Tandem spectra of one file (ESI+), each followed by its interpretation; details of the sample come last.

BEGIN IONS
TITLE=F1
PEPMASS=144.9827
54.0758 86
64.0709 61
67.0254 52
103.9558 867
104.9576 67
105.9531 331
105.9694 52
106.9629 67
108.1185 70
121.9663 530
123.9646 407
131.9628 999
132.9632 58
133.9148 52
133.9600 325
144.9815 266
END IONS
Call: Likely inorganic or metal-containing ion. tR 626 s.

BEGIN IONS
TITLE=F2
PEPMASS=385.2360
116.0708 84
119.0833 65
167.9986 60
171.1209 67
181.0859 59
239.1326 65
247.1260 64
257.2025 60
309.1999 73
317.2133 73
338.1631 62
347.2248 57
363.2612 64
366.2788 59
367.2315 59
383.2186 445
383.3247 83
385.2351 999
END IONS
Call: Best ion formula, uncertain: C22H34NaO4+. This scan alone may not settle the call. tR 429 s.

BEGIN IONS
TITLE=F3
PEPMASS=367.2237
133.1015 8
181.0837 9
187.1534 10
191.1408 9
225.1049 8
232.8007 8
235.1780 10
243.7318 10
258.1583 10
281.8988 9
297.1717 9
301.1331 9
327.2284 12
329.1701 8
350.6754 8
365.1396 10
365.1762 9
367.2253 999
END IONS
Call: Best ion formula, uncertain: C22H32NaO3+. Another ion of the same compound would help confirm this. tR 444 s.

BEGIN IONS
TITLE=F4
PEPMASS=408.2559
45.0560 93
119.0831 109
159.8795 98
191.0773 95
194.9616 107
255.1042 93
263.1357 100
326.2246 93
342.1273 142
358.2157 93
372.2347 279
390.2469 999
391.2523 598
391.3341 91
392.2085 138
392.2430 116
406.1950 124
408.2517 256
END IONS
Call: [M+H-H2O]+ of C26H35NO4; best candidate, uncertain: Piriprost, CCCCCC(O)C=CC1c2cc(CCCCC(=O)O)n(-c3ccccc3)c2CC1O. tR 177 s.
Possible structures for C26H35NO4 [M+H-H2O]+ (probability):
Piriprost, CCCCCC(O)C=CC1c2cc(CCCCC(=O)O)n(-c3ccccc3)c2CC1O (0.61)
not listed (0.39)

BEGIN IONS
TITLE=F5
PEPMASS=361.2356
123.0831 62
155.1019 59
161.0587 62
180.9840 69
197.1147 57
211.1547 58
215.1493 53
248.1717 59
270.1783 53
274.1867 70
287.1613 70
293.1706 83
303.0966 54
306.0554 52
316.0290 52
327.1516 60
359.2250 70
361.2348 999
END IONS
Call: Best ion formula, uncertain: C22H33O4+. This scan alone may not settle the call. tR 255 s.

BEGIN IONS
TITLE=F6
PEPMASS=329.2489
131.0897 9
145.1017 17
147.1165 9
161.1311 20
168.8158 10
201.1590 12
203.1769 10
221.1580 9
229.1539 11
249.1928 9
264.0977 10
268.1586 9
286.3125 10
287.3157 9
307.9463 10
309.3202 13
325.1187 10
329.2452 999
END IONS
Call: Best ion formula, uncertain: C22H33O2+. tR 577 s.

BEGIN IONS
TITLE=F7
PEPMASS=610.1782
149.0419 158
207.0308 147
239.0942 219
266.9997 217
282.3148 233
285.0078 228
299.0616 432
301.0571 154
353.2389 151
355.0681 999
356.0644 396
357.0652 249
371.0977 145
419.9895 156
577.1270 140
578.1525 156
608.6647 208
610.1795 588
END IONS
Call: Best ion formula, uncertain: C27H32NO15+. This scan alone may not settle the call. tR 703 s.

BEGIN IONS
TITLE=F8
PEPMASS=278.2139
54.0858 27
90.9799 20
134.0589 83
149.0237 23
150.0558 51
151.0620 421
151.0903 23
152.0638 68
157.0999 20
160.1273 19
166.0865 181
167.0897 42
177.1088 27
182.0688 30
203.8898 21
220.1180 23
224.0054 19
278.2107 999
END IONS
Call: Tentatively 2-Ethylhexyl 4-(dimethylamino)benzoate, CCCCC(CC)COC(=O)c1ccc(N(C)C)cc1 or a related isomer (C17H27NO2, [M+H]+). Likely class: Benzene and substituted derivatives. This scan alone may not settle the call. tR 477 s.
Possible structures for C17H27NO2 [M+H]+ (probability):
2-Ethylhexyl 4-(dimethylamino)benzoate, CCCCC(CC)COC(=O)c1ccc(N(C)C)cc1 (0.27)
Terbucarb, CNC(=O)Oc1c(C(C)(C)C)cc(C)cc1C(C)(C)C (0.03)
octyl 4-(dimethylamino)benzoate, CCCCCCCCOC(=O)c1ccc(N(C)C)cc1 (0.03)
not listed (0.67)

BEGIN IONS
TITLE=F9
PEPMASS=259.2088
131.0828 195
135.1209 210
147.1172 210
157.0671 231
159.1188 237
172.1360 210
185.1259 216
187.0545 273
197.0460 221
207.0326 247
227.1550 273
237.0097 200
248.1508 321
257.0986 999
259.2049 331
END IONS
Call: Best ion formula, uncertain: C18H27O+. This scan alone may not settle the call. Some main peaks are unassigned, so the spectrum may be mixed. tR 545 s.

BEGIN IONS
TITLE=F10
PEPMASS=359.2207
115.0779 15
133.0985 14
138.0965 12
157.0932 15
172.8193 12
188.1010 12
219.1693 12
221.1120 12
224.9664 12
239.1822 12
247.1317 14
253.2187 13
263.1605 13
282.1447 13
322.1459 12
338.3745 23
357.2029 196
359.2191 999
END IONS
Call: Best ion formula, uncertain: C20H32NaO4+. tR 422 s.

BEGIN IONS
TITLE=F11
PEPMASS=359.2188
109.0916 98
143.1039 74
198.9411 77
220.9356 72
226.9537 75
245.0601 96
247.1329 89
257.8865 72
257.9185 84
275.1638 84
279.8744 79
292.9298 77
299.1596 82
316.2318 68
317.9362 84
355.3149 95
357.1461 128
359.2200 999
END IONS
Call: Best ion formula, uncertain: C22H31O4+. This scan alone may not settle the call. tR 306 s.

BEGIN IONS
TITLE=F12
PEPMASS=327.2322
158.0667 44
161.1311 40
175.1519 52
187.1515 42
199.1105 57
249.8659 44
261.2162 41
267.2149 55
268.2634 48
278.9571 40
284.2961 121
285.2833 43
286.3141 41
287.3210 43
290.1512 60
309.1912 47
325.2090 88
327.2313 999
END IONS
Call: Best ion formula, uncertain: C20H32NaO2+. Another ion of the same compound would help confirm this. tR 542 s.

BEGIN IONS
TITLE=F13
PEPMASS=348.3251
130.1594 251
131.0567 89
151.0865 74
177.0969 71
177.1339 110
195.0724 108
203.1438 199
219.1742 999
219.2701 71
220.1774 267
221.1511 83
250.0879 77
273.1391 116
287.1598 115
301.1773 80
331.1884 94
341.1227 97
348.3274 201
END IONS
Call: Best ion formula, uncertain: C23H42NO+. tR 229 s.

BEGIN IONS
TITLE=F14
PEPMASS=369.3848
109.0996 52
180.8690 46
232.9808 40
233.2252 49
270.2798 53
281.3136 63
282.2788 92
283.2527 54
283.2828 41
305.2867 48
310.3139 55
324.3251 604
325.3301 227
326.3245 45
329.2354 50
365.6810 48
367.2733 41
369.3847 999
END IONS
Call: [M+H]+ of C23H48N2O; probably Stearamidopropyl dimethylamine, CCCCCCCCCCCCCCCCCC(=O)NCCCN(C)C or a near isomer. Likely class: Fatty Acyls. tR 749 s.
Possible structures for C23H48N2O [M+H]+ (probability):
Stearamidopropyl dimethylamine, CCCCCCCCCCCCCCCCCC(=O)NCCCN(C)C (0.75)
not listed (0.25)

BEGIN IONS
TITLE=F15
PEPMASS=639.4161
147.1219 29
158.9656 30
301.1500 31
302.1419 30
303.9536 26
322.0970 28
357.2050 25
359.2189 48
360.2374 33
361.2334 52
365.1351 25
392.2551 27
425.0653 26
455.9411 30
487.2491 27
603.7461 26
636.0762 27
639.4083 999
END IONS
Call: Best ion formula, uncertain: C33H60NaO10+. Another ion of the same compound would help confirm this. tR 377 s.

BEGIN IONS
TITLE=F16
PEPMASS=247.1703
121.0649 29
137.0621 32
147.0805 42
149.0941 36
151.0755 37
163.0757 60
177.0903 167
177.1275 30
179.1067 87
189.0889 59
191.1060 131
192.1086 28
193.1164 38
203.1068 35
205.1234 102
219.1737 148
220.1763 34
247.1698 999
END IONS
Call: Best ion formula, uncertain: C16H23O2+. This scan alone may not settle the call. tR 254 s.

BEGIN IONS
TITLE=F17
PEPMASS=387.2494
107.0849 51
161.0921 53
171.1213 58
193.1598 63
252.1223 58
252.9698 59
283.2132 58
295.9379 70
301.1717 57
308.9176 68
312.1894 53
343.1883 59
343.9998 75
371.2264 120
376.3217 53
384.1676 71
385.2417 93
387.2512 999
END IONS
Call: Best ion formula, uncertain: C22H36NaO4+. This scan alone may not settle the call. tR 309 s.

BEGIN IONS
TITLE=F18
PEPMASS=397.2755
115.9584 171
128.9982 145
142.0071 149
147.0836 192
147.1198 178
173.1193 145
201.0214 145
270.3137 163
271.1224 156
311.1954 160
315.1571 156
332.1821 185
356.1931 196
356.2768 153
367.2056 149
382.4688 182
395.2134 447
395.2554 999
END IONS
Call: Best ion formula, uncertain: C24H38NaO3+. Another ion of the same compound would help confirm this. tR 530 s.

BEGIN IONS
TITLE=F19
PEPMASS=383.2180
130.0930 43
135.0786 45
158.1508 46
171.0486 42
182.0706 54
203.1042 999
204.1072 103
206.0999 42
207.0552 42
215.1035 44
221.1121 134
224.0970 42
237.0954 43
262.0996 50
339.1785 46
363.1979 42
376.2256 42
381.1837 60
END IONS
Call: Best ion formula, uncertain: C22H32NaO4+. This scan alone may not settle the call. tR 195 s.

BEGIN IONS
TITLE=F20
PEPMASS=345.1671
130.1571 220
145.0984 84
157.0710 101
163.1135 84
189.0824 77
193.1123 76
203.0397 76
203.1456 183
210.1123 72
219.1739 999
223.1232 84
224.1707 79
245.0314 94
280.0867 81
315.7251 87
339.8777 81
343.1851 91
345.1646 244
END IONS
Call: Best ion formula, uncertain: C18H26NaO5+. tR 230 s.

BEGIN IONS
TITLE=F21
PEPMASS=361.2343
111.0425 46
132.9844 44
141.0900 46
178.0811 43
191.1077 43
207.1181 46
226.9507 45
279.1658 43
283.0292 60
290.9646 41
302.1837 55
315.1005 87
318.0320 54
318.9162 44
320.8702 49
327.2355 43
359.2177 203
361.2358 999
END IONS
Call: Best ion formula, uncertain: C20H34NaO4+. This scan alone may not settle the call. tR 312 s.

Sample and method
Sample origin: Cyanobacteria
MS platform: maXis
Preparation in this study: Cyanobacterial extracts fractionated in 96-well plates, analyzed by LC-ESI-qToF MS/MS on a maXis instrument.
Method: LC-ESI-qToF MS/MS, maXis
Title: Cyanobacteria
